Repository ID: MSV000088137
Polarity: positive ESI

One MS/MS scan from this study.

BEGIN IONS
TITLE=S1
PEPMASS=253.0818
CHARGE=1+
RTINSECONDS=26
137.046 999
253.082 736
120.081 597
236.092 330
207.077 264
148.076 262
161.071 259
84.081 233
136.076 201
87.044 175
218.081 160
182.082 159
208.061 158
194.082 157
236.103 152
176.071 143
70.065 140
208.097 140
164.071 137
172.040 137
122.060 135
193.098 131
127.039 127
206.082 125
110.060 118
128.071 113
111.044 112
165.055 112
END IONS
Losses from the precursor: CH3NO to 208.061, CH2O2 to 207.077. Small ions: 137.046 C5H5N4O+, 136.076 C8H10NO+, 128.071 C6H10NO2+, 127.039 C6H7O3+, 122.060 C7H8NO+, 120.081 C8H10N+, 111.044 C6H7O2+, 110.060 C6H8NO+, 87.044 C4H7O2+, 84.081 C5H10N+, 70.065 C4H8N+. Often a marker: 136.076 (tyrosine immonium), 120.081 (phenylalanine immonium), 84.081 (lysine or pipecolate immonium); isomers are possible.
